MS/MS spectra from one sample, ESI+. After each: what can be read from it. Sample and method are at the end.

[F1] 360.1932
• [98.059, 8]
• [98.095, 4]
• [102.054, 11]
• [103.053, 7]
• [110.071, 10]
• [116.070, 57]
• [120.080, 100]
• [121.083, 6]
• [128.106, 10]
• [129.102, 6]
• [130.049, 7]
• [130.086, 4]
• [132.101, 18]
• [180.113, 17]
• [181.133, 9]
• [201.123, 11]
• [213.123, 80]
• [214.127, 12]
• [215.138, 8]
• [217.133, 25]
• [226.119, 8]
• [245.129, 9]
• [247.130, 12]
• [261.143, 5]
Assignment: [M+H]+ of C19H25N3O4; probably Phe-Pro-Pro, NC(Cc1ccccc1)C(=O)N1CCCC1C(=O)N1CCCC1C(=O)O or a near isomer. It comes off at 4.0 min.
Peaks:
- 98.059: C5H8NO+
- 98.095: C6H12N+
- 102.054: C4H8NO2+
- 103.053: C8H7+
- 110.071: C5H8N3+
- 116.070: C5H10NO2+
- 120.080: C8H10N+
- 128.106: C7H14NO+
- 130.049: C5H8NO3+
- 130.086: C6H12NO2+
- 132.101: C6H14NO2+
- 180.113: C9H14N3O+
- 181.133: C10H17N2O+
- 201.123: C9H17N2O3+
- 213.123: C10H17N2O3+
- 215.138: C10H19N2O3+
- 217.133: C13H17N2O+
- 245.129: C14H17N2O2+
- 247.130: C15H19O3+
Candidates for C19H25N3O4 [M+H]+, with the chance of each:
- Phe-Pro-Pro, NC(Cc1ccccc1)C(=O)N1CCCC1C(=O)N1CCCC1C(=O)O (0.73)
- other (0.27)

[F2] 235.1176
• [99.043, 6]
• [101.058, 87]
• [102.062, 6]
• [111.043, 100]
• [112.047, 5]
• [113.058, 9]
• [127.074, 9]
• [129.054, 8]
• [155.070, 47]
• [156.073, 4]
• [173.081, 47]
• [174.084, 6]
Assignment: Tentative composition C9H16N4NaO2+. Another ion of the same compound would help confirm this. It comes off at 3.7 min.
Peaks:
- 99.043: C5H7O2+
- 101.058: C5H9O2+
- 111.043: C6H7O2+
- 127.074: C7H11O2+

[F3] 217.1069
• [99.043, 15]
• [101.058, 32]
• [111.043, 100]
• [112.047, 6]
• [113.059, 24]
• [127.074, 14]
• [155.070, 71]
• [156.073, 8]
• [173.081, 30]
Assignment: Tentatively Azimexon, CC(C)(N1CC1C#N)N1CC1C(N)=O (C9H14N4O, [M+Na]+). This scan alone may not settle the call. It comes off at 3.8 min.
Candidates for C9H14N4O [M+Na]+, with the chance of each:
- Azimexon, CC(C)(N1CC1C#N)N1CC1C(N)=O (0.55)
- other (0.45)

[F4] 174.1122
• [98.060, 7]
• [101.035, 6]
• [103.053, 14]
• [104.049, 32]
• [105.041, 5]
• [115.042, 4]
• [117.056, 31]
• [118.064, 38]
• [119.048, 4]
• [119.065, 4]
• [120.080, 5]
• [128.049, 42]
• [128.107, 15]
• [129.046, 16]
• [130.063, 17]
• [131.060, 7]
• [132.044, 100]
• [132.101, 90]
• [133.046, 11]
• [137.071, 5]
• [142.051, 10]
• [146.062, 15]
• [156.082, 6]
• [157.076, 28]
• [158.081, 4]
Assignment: C8H16NO3+; most likely C8H15NO3 as [M+H]+. No structure assigned. It comes off at 4.2 min.

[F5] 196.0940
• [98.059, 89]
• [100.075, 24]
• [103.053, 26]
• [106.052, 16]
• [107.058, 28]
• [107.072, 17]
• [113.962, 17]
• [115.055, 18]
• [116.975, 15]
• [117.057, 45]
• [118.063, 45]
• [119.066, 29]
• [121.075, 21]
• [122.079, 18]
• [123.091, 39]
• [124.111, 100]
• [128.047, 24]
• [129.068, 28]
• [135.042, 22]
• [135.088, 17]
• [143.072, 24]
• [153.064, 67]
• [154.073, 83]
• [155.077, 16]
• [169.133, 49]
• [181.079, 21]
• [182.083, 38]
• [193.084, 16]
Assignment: The ion is C8H15NNaO3+. Another ion of the same compound would help confirm this. Some main peaks are unassigned, so the spectrum may be mixed. It comes off at 4.0 min.

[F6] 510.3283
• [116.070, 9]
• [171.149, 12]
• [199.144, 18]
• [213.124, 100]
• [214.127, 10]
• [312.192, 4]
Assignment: [M+H]+ of C25H43N5O6; probably CC(C)C(N)C(=O)NC(C(=O)NC(C(=O)N1CCCC1C(=O)N1CCCC1C(=O)O)C(C)C)C(C)C or a near isomer. It comes off at 4.2 min.
Peaks:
- 116.070: C5H10NO2+
- 171.149: C9H19N2O+
- 199.144: C10H19N2O2+
- 213.124: C10H17N2O3+
- 312.192: C15H26N3O4+
Candidates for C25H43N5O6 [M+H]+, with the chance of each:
- CC(C)C(N)C(=O)NC(C(=O)NC(C(=O)N1CCCC1C(=O)N1CCCC1C(=O)O)C(C)C)C(C)C (0.78)
- other (0.22)

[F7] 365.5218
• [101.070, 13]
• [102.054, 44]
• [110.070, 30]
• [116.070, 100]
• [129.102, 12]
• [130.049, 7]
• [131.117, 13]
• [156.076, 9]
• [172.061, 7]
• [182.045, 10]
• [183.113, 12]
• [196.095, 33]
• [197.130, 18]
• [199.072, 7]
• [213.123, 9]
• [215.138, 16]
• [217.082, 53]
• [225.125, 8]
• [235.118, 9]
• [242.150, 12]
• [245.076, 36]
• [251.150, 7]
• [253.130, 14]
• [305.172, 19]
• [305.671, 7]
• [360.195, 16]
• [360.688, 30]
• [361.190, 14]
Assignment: By mass alone: 116.070 C5H10NO2+, 102.054 C4H8NO2+, 101.070 C4H9N2O+. It comes off at 4.0 min.

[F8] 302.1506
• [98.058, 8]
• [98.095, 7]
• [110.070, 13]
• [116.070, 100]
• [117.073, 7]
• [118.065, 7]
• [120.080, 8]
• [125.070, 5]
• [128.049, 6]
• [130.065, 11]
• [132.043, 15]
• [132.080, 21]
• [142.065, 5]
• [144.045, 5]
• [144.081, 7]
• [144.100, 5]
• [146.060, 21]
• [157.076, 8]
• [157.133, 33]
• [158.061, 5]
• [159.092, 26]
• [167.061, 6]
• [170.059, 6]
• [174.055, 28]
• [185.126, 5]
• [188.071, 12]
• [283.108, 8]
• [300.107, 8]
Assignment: Formula candidates: C13H24N3O3S+, score 0.13. By mass alone: 116.070 C5H10NO2+, 98.095 C6H12N+. It comes off at 4.2 min.

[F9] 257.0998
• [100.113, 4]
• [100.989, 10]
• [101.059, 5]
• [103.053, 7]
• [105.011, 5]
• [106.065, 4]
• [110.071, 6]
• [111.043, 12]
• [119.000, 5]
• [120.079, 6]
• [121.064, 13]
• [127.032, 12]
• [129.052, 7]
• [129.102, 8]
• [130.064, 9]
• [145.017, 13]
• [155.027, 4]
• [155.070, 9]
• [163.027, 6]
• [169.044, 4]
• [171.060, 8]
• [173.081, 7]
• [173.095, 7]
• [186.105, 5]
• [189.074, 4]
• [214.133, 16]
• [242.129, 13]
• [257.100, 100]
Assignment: Losses from the precursor: C6H10O4 to 111.043. It comes off at 3.8 min.

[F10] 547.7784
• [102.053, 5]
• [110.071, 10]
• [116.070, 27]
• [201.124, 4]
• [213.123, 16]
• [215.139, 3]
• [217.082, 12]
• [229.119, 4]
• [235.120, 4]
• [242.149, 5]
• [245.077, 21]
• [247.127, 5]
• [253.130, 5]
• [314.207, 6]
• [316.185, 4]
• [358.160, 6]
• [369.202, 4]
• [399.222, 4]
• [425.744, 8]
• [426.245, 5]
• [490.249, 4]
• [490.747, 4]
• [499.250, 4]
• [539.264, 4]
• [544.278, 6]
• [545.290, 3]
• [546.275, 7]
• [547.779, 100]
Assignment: By mass alone: 116.070 C5H10NO2+, 102.053 C4H8NO2+. It comes off at 4.0 min.

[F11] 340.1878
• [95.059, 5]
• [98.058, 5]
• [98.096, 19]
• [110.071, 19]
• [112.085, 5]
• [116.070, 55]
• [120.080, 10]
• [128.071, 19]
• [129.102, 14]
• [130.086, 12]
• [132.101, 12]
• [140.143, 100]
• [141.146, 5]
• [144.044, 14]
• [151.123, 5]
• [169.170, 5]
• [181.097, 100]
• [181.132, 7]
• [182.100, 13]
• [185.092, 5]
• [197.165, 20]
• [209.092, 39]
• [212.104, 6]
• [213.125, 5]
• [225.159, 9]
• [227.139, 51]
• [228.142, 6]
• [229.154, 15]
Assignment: Formula candidates: C13H30N3O5S+, score 0.08. By mass alone: 169.170 C10H21N2+, 140.143 C9H18N+, 116.070 C5H10NO2+, 98.096 C6H12N+. It comes off at 4.3 min.

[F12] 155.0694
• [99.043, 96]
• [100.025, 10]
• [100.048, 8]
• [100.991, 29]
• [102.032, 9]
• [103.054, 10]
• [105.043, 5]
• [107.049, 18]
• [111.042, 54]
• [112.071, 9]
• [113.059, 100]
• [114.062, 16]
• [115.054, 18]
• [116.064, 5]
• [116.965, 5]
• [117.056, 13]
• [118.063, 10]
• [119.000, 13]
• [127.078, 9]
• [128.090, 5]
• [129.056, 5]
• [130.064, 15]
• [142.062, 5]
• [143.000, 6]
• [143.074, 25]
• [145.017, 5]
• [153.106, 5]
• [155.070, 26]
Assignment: Tentative composition C8H11O3+. It comes off at 3.8 min.
Peaks:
- 99.043: C5H7O2+
- 107.049: C7H7O+
- 111.042: C6H7O2+
- 113.059: C6H9O2+
- 129.056: C6H9O3+
- 155.070: C8H11O3+ precursor

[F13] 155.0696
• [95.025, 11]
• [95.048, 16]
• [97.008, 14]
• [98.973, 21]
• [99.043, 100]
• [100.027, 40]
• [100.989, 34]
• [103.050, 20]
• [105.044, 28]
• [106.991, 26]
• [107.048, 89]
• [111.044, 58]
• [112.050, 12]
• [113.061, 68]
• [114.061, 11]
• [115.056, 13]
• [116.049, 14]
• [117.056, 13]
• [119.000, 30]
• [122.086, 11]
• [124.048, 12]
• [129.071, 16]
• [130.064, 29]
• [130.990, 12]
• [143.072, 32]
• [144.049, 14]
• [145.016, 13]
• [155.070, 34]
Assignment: Tentative composition C8H11O3+. Some main peaks are unassigned, so the spectrum may be mixed. It comes off at 3.8 min.

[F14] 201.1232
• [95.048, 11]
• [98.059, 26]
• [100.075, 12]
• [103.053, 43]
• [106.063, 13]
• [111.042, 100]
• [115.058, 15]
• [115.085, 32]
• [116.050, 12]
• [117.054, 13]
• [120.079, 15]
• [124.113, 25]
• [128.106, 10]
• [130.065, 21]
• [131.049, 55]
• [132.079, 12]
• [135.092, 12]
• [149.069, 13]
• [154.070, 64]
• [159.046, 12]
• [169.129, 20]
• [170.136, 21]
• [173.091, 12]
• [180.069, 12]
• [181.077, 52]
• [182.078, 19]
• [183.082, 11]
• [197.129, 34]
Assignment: Losses from the precursor: C2H4 to 173.091. By mass alone: 124.113 C8H14N+, 115.085 C5H11N2O+. It comes off at 3.9 min.

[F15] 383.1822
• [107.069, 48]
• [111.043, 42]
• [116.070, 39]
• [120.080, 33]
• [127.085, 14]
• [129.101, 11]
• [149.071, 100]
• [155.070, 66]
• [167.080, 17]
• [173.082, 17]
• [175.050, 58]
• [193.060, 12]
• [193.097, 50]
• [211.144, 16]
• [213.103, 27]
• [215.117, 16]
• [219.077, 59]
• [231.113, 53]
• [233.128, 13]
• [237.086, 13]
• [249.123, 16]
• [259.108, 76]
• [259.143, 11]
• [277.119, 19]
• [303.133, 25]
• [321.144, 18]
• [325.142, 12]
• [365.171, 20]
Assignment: Losses from the precursor: H2O to 365.171. By mass alone: 116.070 C5H10NO2+, 107.069 C4H11O3+. It comes off at 4.4 min.

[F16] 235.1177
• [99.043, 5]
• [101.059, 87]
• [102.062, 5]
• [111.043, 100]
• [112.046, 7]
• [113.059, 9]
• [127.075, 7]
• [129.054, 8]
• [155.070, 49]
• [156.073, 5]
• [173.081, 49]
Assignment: Tentative composition C9H16N4NaO2+. Another ion of the same compound would help confirm this. It comes off at 3.8 min.
Peaks:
- 99.043: C5H7O2+
- 101.059: C5H9O2+
- 111.043: C6H7O2+
- 127.075: C7H11O2+

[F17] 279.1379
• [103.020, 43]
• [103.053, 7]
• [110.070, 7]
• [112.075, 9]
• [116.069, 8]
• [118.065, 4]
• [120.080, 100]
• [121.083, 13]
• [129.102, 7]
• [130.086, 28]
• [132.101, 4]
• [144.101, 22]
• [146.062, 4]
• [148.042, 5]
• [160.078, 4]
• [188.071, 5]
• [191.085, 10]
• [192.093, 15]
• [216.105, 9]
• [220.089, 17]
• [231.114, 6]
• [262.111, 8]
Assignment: Formula candidates: C11H23N2O4S+, score 0.11. By mass alone: 116.069 C5H10NO2+. It comes off at 3.7 min.

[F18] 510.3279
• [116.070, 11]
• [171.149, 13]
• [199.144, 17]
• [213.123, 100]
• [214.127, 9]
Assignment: [M+H]+ of C25H43N5O6; probably CC(C)C(N)C(=O)NC(C(=O)NC(C(=O)N1CCCC1C(=O)N1CCCC1C(=O)O)C(C)C)C(C)C or a near isomer. It comes off at 4.1 min.
Peaks:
- 116.070: C5H10NO2+
- 171.149: C9H19N2O+
- 199.144: C10H19N2O2+
- 213.123: C10H17N2O3+
Candidates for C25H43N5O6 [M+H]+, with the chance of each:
- CC(C)C(N)C(=O)NC(C(=O)NC(C(=O)N1CCCC1C(=O)N1CCCC1C(=O)O)C(C)C)C(C)C (0.78)
- other (0.22)

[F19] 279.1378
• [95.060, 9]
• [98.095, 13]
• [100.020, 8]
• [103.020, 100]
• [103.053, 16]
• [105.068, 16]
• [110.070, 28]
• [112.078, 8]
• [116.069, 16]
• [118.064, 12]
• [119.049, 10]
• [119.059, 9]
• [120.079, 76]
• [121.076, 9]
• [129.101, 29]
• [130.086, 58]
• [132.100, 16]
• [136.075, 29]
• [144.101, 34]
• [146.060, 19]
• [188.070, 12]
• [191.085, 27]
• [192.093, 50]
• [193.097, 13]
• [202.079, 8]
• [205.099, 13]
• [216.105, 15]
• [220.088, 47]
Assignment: Formula candidates: C11H23N2O4S+, score 0.35. By mass alone: 116.069 C5H10NO2+, 98.095 C6H12N+. It comes off at 3.8 min.

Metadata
Organism or sample type: Photorhabdus or Xenorhabdus
Instrument: impact
Preparation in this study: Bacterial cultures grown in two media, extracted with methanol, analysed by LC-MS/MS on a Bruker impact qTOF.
Extract: methanol
Material: bacterial culture extract
Method: Bruker impact qTOF LC-MS/MS
Title: PhotoXeno Thai screen
